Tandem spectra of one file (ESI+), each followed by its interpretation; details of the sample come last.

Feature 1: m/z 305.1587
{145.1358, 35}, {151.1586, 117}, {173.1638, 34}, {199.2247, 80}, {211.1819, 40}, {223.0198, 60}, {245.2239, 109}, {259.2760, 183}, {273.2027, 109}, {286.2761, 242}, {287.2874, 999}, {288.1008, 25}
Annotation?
Tentative composition C12H26NaO7+. Another ion of the same compound would help confirm this. Much of the strong signal is not assigned to this ion. RT = 2.5 min

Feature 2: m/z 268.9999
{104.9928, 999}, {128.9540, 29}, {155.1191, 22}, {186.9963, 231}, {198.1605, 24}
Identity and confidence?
Probably not a sample metabolite as such: salt cluster ion, C6H9O6Na4+. RT = 2.5 min

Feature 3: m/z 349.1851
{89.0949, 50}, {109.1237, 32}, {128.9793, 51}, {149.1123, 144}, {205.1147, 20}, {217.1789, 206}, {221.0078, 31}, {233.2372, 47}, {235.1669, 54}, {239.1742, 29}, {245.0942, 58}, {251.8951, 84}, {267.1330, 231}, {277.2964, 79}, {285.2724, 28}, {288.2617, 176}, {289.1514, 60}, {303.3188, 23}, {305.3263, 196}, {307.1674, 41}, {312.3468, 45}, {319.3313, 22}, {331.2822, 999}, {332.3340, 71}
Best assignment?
Ion formula C14H30NaO8+; adduct and structure open. Another ion of the same compound would help confirm this. Much of the strong signal is not assigned to this ion. RT = 2.6 min

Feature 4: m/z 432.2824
{98.9846, 85}, {104.9936, 75}, {115.0567, 141}, {118.1467, 42}, {123.9573, 47}, {133.0866, 999} C6H13O3+ (piece *CCOCCOCCO), {134.8804, 47}, {159.0833, 148}, {177.1130, 318} C8H17O4+ (piece *CCOCCOCCOCCO), {203.1094, 77}, {228.9853, 48}, {235.8629, 44}, {320.7711, 59}, {371.2307, 62} C16H35O9+ (piece *OCCOCCOCCOCCOCCOCCOCCOCCO), {378.4547, 51}, {384.9429, 48}, {386.0535, 53}, {415.2561, 132} C18H39O10+ loss of NH3, {419.9937, 49}
What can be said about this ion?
[M+NH4]+ of C18H38O10, probably Nonaethylene glycol, OCCOCCOCCOCCOCCOCCOCCOCCOCCO. This scan alone may not settle the call. RT = 2.6 min.
Possible structures for C18H38O10 [M+NH4]+ (probability): Nonaethylene glycol, OCCOCCOCCOCCOCCOCCOCCOCCOCCO (86%); none of these (14%)

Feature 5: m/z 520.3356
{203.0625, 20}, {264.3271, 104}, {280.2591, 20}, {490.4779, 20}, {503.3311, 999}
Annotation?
Ion formula C22H50NO12+; adduct and structure open. This scan alone may not settle the call. RT = 2.6 min

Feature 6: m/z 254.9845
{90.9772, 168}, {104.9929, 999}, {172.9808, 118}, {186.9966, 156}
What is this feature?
Probably not a sample metabolite as such: salt cluster ion, C5H7O6Na4+. RT = 2.7 min

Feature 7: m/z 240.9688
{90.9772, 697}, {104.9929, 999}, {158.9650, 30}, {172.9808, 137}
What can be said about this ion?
Probably not a sample metabolite as such: salt cluster ion, C4H5O6Na4+. RT = 2.7 min

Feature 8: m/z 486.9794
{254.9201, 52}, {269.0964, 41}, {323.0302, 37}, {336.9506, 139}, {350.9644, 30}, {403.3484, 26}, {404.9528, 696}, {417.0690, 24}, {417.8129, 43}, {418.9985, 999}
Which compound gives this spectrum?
Probably not a sample metabolite as such: salt cluster ion, C10H12O10F3Na6+. This scan alone may not settle the call. RT = 2.7 min

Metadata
Organism: Homo sapiens
Mass spectrometer: LTQ Orbitrap Velos
Time: 48 h
Treatment: viral protein E plasmid
Material: cells
Strain: HEK293T
Project: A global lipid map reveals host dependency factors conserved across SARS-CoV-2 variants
